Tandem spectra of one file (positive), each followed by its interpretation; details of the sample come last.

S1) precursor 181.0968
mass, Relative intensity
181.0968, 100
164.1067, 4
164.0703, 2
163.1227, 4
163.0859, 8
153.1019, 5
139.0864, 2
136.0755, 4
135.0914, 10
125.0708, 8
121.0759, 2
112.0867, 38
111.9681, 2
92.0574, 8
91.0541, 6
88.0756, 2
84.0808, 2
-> Composition C9H13N2O2+; not identified further. Retention time: 0.5 min.

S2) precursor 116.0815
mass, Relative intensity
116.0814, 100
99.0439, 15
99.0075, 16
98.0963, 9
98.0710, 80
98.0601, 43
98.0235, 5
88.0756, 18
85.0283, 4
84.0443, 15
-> C4H10N3O+; most likely C4H9N3O as [M+H]+. No structure assigned. Retention time: 0.4 min.

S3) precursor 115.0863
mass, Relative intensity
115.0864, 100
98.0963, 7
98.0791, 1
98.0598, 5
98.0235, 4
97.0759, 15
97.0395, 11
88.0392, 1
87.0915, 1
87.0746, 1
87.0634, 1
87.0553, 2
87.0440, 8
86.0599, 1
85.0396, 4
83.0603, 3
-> C5H11N2O+; most likely C5H10N2O as [M+H]+. No structure assigned. Retention time: 0.4 min.

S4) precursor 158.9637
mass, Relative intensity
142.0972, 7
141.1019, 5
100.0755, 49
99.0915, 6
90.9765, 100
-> No confident formula. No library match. Retention time: 0.3 min.

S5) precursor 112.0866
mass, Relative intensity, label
112.0868, 100, C5H10N3+ (precursor)
107.0008, 2, 
96.0442, 11, 
95.0602, 40, C5H7N2+ (loss of NH3)
84.0807, 2, 
84.0556, 3, C3H6N3+ (loss of C2H4)
-> [M+H]+ of C5H9N3, probably Histamine, NCCc1c[nH]cn1. Retention time: 0.3 min.
Chance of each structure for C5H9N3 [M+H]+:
Histamine, NCCc1c[nH]cn1 0.81
none of these 0.19

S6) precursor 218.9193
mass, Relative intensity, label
118.0860, 16, 
102.1024, 5, 
90.9765, 31, 
86.0964, 6, 
82.9449, 100, CHCl2+
80.9479, 4, 
-> Ion formula probably C3HCl2F3NaO2+. Retention time: 0.3 min.
Chance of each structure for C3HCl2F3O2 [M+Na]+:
dichloromethyl 2,2,2-trifluoroacetate, O=C(OC(Cl)Cl)C(F)(F)F 0.36
none of these 0.64

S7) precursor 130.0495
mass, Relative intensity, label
130.0497, 20, C5H8NO3+ (precursor)
112.0867, 56, 
98.0711, 30, 
88.0756, 6, 
87.0188, 5, 
84.0807, 7, 
84.0443, 100, C4H6NO+ (loss of CH2O2)
-> [M+H]+ of C5H7NO3, probably Pyroglutamic acid, O=C1CCC(C(=O)O)N1. Likely class: Carboxylic acids and derivatives. Retention time: 0.4 min.
Chance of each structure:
Pyroglutamic acid, O=C1CCC(C(=O)O)N1 as [M+H]+ 0.76
glutamic acid, NC(CCC(=O)O)C(=O)O as [M+H-H2O]+ 0.05
none of these 0.19

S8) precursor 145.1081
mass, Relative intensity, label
145.1079, 22, C5H13N4O+ (precursor)
128.0816, 29, C5H10N3O+ (loss of NH3)
86.0600, 100, C4H8NO+ (*CCCC(N)=O)
-> [M+H]+ of C5H12N4O, probably 4-guanidinobutanamide, NC(=O)CCCN=C(N)N. Likely class: Carboxylic acids and derivatives. Retention time: 0.3 min.
Chance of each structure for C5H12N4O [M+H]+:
4-guanidinobutanamide, NC(=O)CCCN=C(N)N 0.86
4-(hydrazinylmethylideneamino)butanamide, NN=CNCCCC(N)=O 0.04
none of these 0.10

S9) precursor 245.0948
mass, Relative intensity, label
245.0949, 13, C10H17N2O3S+ (precursor)
227.0844, 4, C10H15N2O2S+ (loss of H2O)
181.0968, 100, C9H13N2O2+ (loss of CH4OS)
132.0652, 7, C5H10NO3+
125.0707, 17, C6H9N2O+
86.0963, 5, C5H12N+
-> [M+H]+ of C10H16N2O3S; a weak lead is Cyclo(L-Pro-OMet), C[S+]([O-])CCC1NC(=O)C2CCCN2C1=O or something close to it. Likely class: Carboxylic acids and derivatives. Retention time: 0.5 min.
Chance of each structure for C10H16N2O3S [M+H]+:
Cyclo(L-Pro-OMet), C[S+]([O-])CCC1NC(=O)C2CCCN2C1=O 0.61
none of these 0.39

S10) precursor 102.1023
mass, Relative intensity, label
102.1024, 100, C4H12N3+ (precursor)
85.0760, 27, C4H9N2+ (loss of NH3)
85.0284, 8, 
84.0444, 16, 
-> C4H12N3+; most likely C4H11N3 as [M+H]+. No structure assigned. Retention time: 0.4 min.
Chance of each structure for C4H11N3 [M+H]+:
2-propylguanidine, CCCN=C(N)N 0.11
none of these 0.89

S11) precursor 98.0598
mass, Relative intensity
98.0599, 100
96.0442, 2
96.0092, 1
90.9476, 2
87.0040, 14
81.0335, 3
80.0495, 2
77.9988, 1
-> C5H8NO+; most likely C5H7NO as [M+H]+. No structure assigned. Retention time: 0.5 min.

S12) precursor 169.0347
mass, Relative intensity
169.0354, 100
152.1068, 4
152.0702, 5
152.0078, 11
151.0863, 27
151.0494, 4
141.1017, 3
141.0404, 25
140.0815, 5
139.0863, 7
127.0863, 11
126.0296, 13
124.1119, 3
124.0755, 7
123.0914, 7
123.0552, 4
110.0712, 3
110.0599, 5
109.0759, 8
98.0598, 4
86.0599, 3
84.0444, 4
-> Ion formula probably C5H5N4O3+. Retention time: 0.4 min.

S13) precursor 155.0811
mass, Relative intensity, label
155.0812, 100, C7H11N2O2+ (precursor)
138.0912, 3, 
138.0548, 2, C7H8NO2+ (loss of NH3)
137.1070, 3, 
137.0705, 3, C7H9N2O+ (loss of H2O)
131.9740, 3, 
127.1227, 1, 
127.0863, 16, C6H11N2O+ (loss of CO)
113.9635, 7, 
113.0708, 2, C5H9N2O+ (loss of C2H2O)
112.0755, 1, C6H10NO+ (loss of HNCO)
110.0963, 2, 
110.0710, 2, 
110.0599, 6, C6H8NO+ (loss of CH3NO)
99.0915, 4, C5H11N2+ (loss of C2O2)
98.0599, 2, C5H8NO+ (loss of C2H3NO)
96.0442, 1, C5H6NO+ (loss of C2H5NO)
90.9476, 1, 
85.0395, 1, C3H5N2O+ (loss of C4H6O)
84.0808, 3, C5H10N+ (loss of C2HNO2)
84.0444, 1, C4H6NO+ (loss of C3H5NO)
82.0651, 6, C5H8N+ (loss of C2H3NO2)
-> [M+H]+ of C7H10N2O2; probably Cyclo-prolylglycine, O=C1NCC(=O)N2CCCC12 or a near isomer. Likely class: Carboxylic acids and derivatives. Retention time: 0.5 min.
Chance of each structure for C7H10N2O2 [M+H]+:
Cyclo-prolylglycine, O=C1NCC(=O)N2CCCC12 0.82
none of these 0.18

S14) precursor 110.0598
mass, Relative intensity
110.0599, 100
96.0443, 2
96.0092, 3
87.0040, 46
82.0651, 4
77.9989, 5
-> Ion formula probably C6H8NO+. Retention time: 0.5 min.

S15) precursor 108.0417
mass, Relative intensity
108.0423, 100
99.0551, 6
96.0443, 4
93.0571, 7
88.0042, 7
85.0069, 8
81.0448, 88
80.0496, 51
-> No confident formula. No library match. Retention time: 0.4 min.

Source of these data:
Sample origin: Homo sapiens
Acquired on: Q Exactive
Method: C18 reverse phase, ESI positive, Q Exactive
Extract: methanol-water (1:1)
Clinical group: no disease reported
Material: tooth powder
Project: phase2 1000 teeth
Accession: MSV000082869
